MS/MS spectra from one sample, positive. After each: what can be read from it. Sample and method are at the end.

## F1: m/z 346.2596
155.1063 100 C9H15O2+
196.1340 60
109.1020 58 C8H13+
142.1236 42 C8H16NO+
125.0958 39 C8H13O+
214.1418 37
173.1182 34 C9H17O3+
160.1313 31
107.0862 26 C8H11+
133.1009 24 C10H13+
140.1435 24 C9H18N+
212.1640 21 C12H22NO2+
139.1110 21 C9H15O+
211.1332 20
99.0815 18 C6H11O+
346.2600 18 C18H36NO5+ precursor
123.0796 17 C8H11O+
119.0849 17 C9H11+
135.0808 16 C9H11O+
91.0537 16 C7H7+
137.0956 15 C9H13O+
93.0711 15 C7H9+
232.1540 14 C11H22NO4+
156.1119 14
81.0704 14 C6H9+
138.0910 13 C8H12NO+
171.1030 13 C9H15O3+
149.0973 12 C10H13O+
ID: Ion C18H36NO5+, likely [M+H]+ of C18H35NO5; structure open. Elutes at 250 s.

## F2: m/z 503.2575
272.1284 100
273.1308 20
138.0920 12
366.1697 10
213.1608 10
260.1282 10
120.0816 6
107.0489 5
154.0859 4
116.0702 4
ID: By mass alone: 120.0816 C8H10N+. Formula candidates: C27H39N2O5S+ 0.18. Elutes at 250 s.

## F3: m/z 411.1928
177.0547 100 C10H9O3+ feruloyl acylium
145.0285 44 C9H5O2+
147.0444 43 C9H7O2+ coumaroyl acylium
178.0577 13
235.1448 9 C13H19N2O2+ (piece *NCCCCNC(=O)C=Cc1ccc(O)cc1)
117.0341 7 C8H5O+
148.0477 6
119.0497 5 C8H7O+ (piece *C=Cc1ccc(O)cc1)
265.1555 5 C14H21N2O3+
149.0583 4
218.1187 4 C13H16NO2+ (piece *CCCCNC(=O)C=Cc1ccc(O)cc1)
409.2181 3
ID: Likely COc1cc(C=CC(=O)NCCCCNC(=O)C=Cc2ccc(O)cc2)ccc1O (C23H26N2O5, [M+H]+). Likely class: Cinnamic acids and derivatives. Elutes at 251 s.
Structure candidates for C23H26N2O5 [M+H]+, most likely first: COc1cc(C=CC(=O)NCCCCNC(=O)C=Cc2ccc(O)cc2)ccc1O: 72% | Coumaroyl feruloylputrescine, COc1cc(C=CC(=O)N(CCCCN)C(=O)C=Cc2ccc(O)cc2)ccc1O: 4% | other: 24%

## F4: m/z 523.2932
120.0807 100 C8H10N+
263.1388 52 C14H19N2O3+
521.3090 31
86.0979 25
233.1635 24 C14H21N2O+
229.1538 19 C11H21N2O3+
116.0718 19 C5H10NO2+
244.1660 18 C11H22N3O3+
180.1019 17 C10H14NO2+
70.0658 15 C4H8N+
129.1024 15 C6H13N2O+
169.1339 14 C9H17N2O+
121.0849 14
264.1420 13
230.1531 12 C15H20NO+
234.1634 12 C15H22O2+•
147.1156 11
185.1670 11
136.0745 11 C6H8N4+•
258.1511 10 C16H20NO2+
217.1373 10
110.0692 10
159.0947 10
201.1047 10
187.1071 10 C8H15N2O3+
166.0904 9
229.1204 9
177.0561 8 C10H9O3+
ID: Ion C29H39N4O5+, likely [M+H]+ of C29H38N4O5; structure open. This scan alone may not settle the call. Elutes at 252 s.
Structure candidates for C29H38N4O5 [M+H]+, most likely first: CCC(C)C(NC(=O)C(N)Cc1ccccc1)C(=O)N1CCCC1C(=O)NC(Cc1ccccc1)C(=O)O (in silico): 9% | CC(C)CC(NC(=O)C(N)Cc1ccccc1)C(=O)N1CCCC1C(=O)NC(Cc1ccccc1)C(=O)O (in silico): 8% | other: 83%

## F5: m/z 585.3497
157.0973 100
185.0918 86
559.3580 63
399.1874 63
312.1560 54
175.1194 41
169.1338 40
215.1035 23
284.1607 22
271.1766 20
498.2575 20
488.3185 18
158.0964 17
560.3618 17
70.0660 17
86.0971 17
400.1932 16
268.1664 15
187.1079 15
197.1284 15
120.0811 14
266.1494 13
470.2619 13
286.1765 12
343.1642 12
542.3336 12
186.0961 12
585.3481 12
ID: By mass alone: 158.0964 C11H12N+, 120.0811 C8H10N+, 86.0971 C5H12N+, 70.0660 C4H8N+. Elutes at 253 s.

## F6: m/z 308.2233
181.1056 100
308.2226 82 C18H30NO3+ precursor
180.1025 67 C10H14NO2+
290.2109 60 C18H28NO2+
179.1323 13
262.2143 12
105.0704 10 C8H9+
120.0811 10 C8H10N+
291.2161 10
121.0984 10
91.0545 9 C7H7+
192.1364 9
121.0864 9 C5H13O3+
137.0603 9 C8H9O2+
81.0699 9 C6H9+
162.0924 9 C10H12NO+
182.1049 9
131.0835 8
79.0575 8
150.0566 8
123.0804 7 C8H11O+
93.0683 7
83.0851 6 C6H11+
134.0968 6 C9H12N+
137.0923 6
147.1157 6
109.0646 6 C7H9O+
150.0896 6
ID: Ion C18H30NO3+, likely [M+H]+ of C18H29NO3; structure open. This scan alone may not settle the call. Elutes at 263 s.

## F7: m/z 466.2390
225.1602 100 C12H21N2O2+
181.1335 42 C10H17N2O+
303.0508 34
169.1334 29 C9H17N2O+
226.1610 20
86.0975 20 C5H12N+
253.1538 20 C13H21N2O3+
273.1599 18 C16H21N2O2+
464.2799 17
279.1665 16 C16H25NOS+•
120.0826 15
136.0630 13 C7H8N2O+•
197.1282 12 C10H17N2O2+
267.1205 12 C12H17N3O4+•
183.1183 12 C14H15+
160.0788 11 C7H14NOS+
107.0509 11
192.1078 11
448.2954 10
172.1141 10
119.0865 10 C9H11+
180.1024 10 C10H14NO2+
446.2925 10
139.0504 10 C6H7N2O2+
161.1322 9 C12H17+
145.1031 9
159.0882 9
446.2759 9
ID: Ion C23H36N3O5S+, likely [M+H]+ of C23H35N3O5S; structure open. This scan alone may not settle the call. Elutes at 270 s.

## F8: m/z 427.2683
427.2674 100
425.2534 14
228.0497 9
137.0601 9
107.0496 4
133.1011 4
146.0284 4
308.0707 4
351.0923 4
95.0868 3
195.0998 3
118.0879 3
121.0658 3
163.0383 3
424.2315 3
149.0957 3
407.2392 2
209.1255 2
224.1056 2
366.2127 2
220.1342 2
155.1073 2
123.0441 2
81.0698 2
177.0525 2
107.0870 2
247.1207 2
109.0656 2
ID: By mass alone: 133.1011 C10H13+, 121.0658 C8H9O+, 109.0656 C7H9O+, 95.0868 C7H11+, 81.0698 C6H9+. Elutes at 285 s.

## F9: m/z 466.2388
225.1600 100 C12H21N2O2+
181.1337 62 C10H17N2O+
169.1336 37 C9H17N2O+
86.0967 25 C5H12N+
279.1699 19 C15H23N2O3+
112.0756 19 C6H10NO+
124.1119 18 C8H14N+
226.1623 15
273.1635 15
253.1550 15 C13H21N2O3+
139.0877 10 C7H11N2O+
160.0783 9 C7H14NOS+
166.0864 8 C9H12NO2+
317.1951 7 C20H29OS+
464.3013 7
209.1278 6 C11H17N2O2+
152.1093 6
126.1274 6 C8H16N+
197.1319 6 C15H17+
172.1156 6 C9H18NS+
153.1382 5 C9H17N2+
110.0728 5
133.1041 5 C7H17S+
96.0812 5 C6H10N+
157.1001 5 C12H13+
464.2615 5
353.2499 4
136.0646 4
ID: Ion C23H36N3O5S+, likely [M+H]+ of C23H35N3O5S; structure open. Elutes at 286 s.

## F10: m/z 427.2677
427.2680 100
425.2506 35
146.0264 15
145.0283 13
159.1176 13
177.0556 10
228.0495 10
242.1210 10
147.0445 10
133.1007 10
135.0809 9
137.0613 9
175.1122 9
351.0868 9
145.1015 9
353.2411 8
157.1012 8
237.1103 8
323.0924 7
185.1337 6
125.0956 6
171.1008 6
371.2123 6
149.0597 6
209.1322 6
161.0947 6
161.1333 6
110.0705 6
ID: By mass alone: 161.1333 C12H17+, 159.1176 C12H15+, 157.1012 C12H13+, 145.1015 C11H13+. Elutes at 287 s.

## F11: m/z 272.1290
272.1281 100 C16H18NO3+ precursor
212.1073 35 C14H14NO+
254.1166 33 C16H16NO2+
120.0810 28 C8H10N+
257.1056 27 C15H15NO3+•
196.1108 25 C14H14N+
198.0923 18 C13H12NO+
134.0960 15 C9H12N+
194.0961 13 C14H12N+
199.0969 13
226.1235 12 C15H16NO+
213.1154 11 C14H15NO+•
197.0850 10 C13H11NO+•
195.1045 8 C14H13N+•
179.0935 7 C10H13NO2+•
195.0813 6 C14H11O+
200.1069 6 C13H14NO+
180.0810 6 C13H10N+
123.0804 5 C8H11O+
208.1164 5
107.0488 5 C7H7O+
143.0887 4
175.1177 4
196.0727 4
169.1056 4
236.1078 4 C16H14NO+
211.1021 3
121.0856 3
ID: Ion C16H18NO3+, likely [M+H]+ of C16H17NO3; structure open. This scan alone may not settle the call. Elutes at 291 s.

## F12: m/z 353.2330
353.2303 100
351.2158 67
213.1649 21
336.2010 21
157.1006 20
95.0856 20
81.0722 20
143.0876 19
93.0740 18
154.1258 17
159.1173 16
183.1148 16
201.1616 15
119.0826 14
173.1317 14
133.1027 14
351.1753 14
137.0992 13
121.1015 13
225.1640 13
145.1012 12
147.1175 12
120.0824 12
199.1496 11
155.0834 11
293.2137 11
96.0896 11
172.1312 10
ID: By mass alone: 159.1173 C12H15+, 147.1175 C11H15+, 145.1012 C11H13+, 121.1015 C9H13+, 95.0856 C7H11+. Elutes at 291 s.

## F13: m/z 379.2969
379.2972 100 C22H39N2O3+ precursor
362.2698 62 C22H36NO3+
344.2592 44 C22H34NO2+
361.2863 38 C22H37N2O2+
81.0701 32 C6H9+
95.0855 29 C7H11+
175.0760 23 C11H11O2+
147.0803 23 C10H11O+
194.1191 19 C11H16NO2+
163.0750 17 C10H11O2+
72.0818 17 C4H10N+
109.1027 16
121.1013 16 C9H13+
151.0740 16
119.0863 16 C9H11+
131.0854 15 C10H11+
245.1905 15 C17H25O+
377.2289 15
149.0973 15 C10H13O+
152.1071 14 C9H14NO+
133.1021 14 C10H13+
203.1799 13 C15H23+
161.0951 13 C11H13O+
255.1774 13
171.1154 12
147.1183 12
91.0551 12 C7H7+
93.0700 12 C7H9+
ID: Ion formula C22H39N2O3+; adduct and structure open. This scan alone may not settle the call. Elutes at 292 s.

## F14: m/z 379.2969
344.2589 100 C22H34NO2+
361.2852 80 C22H37N2O2+
147.0805 37 C10H11O+
163.0754 37 C10H11O2+
245.1904 35 C17H25O+
273.1854 35
175.0753 33 C11H11O2+
151.0755 24 C9H11O2+
175.1119 23 C12H15O+
255.1748 20
345.2624 19
161.0960 17 C11H13O+
227.1799 16
290.2121 16 C18H28NO2+
362.2882 15
203.1066 15 C13H15O2+
189.0914 14 C12H13O2+
157.1015 13 C12H13+
185.0965 13 C13H13O+
129.0700 13 C10H9+
135.0805 13 C9H11O+
171.1171 12 C13H15+
189.1273 12 C13H17O+
123.1170 11 C9H15+
81.0705 11 C6H9+
72.0818 10 C4H10N+
199.1120 10 C14H15O+
164.0748 9
ID: Best ion formula, uncertain: C22H39N2O3+. Elutes at 296 s.

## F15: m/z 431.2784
431.2755 100 C24H40NaO5+ precursor
429.2632 72
355.2638 22
159.1176 19 C12H15+
161.1321 17 C12H17+
135.1168 12 C10H15+
107.0861 11 C8H11+
105.0703 11 C8H9+
147.1160 11 C11H15+
95.0858 11 C7H11+
199.1470 10
371.2104 9
413.2300 9
121.1015 9 C9H13+
145.0997 8
191.1434 8 C13H19O+
173.1316 8
180.1400 8
125.0968 8 C8H13O+
97.0638 8 C6H9O+
185.1332 8 C14H17+
177.1269 7 C12H17O+
165.1298 7
213.1668 7
139.1120 7 C9H15O+
349.2354 7
209.1313 7
131.0836 6
ID: Best ion formula, uncertain: C24H40NaO5+. Elutes at 300 s.

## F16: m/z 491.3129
473.3012 100 C27H41N2O5+
255.1707 91 C13H23N2O3+
130.0865 47 C6H12NO2+
327.1957 42 C21H27O3+
84.0815 39 C5H10N+
128.0700 36 C6H10NO2+
474.3058 33
183.1856 31 C11H23N2+
405.2373 27 C22H33N2O5+
128.1076 24 C7H14NO+
404.2319 23
166.1595 19 C11H20N+
491.3121 18 C27H43N2O6+ precursor
192.1384 18 C12H18NO+
210.1485 18 C12H20NO2+
410.2694 16 C26H36NO3+
360.2186 16 C21H30NO4+
389.2101 16 C21H29N2O5+
342.2072 15 C21H28NO3+
259.1338 15 C16H19O3+
455.2903 14 C27H39N2O4+
304.1559 14 C17H22NO4+
256.1736 13
377.2422 11 C21H33N2O4+
367.1865 10 C18H27N2O6+
445.3125 10
447.2419 10
328.1972 10
ID: Best ion formula, uncertain: C27H43N2O6+. This scan alone may not settle the call. Elutes at 300 s.

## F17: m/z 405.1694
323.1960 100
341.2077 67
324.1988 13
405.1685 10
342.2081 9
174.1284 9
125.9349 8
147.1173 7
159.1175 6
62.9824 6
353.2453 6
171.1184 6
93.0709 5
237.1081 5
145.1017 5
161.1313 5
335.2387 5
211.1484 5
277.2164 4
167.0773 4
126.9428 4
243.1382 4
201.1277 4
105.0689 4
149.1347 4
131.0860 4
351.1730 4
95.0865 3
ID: By mass alone: 174.1284 C12H16N+, 159.1175 C12H15+, 147.1173 C11H15+, 93.0709 C7H9+. Elutes at 309 s.

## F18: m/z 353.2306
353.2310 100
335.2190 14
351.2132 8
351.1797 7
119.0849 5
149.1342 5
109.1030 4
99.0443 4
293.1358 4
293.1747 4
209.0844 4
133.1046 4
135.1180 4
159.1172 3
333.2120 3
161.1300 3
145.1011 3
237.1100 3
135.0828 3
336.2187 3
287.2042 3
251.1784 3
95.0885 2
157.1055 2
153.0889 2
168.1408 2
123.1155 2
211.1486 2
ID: Ion formula C20H33O5+; adduct and structure open. This scan alone may not settle the call. Elutes at 310 s.

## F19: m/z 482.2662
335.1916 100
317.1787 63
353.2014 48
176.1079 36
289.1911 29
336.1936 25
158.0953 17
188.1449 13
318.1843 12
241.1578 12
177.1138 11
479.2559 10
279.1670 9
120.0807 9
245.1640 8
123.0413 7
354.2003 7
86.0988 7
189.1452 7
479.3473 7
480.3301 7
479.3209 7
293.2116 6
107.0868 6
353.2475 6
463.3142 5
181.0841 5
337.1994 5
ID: By mass alone: 120.0807 C8H10N+, 107.0868 C8H11+. Elutes at 314 s.

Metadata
Species: Mus musculus
MS platform: maXis
Study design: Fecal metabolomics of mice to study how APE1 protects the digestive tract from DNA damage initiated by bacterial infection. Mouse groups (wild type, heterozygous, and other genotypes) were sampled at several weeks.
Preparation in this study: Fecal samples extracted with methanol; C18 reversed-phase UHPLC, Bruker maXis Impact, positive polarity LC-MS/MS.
Run details: extract: methanol; method: C18 RP-UHPLC, positive mode, maXis Impact; material: feces
Dataset: SEED Mouse Fecal
MassIVE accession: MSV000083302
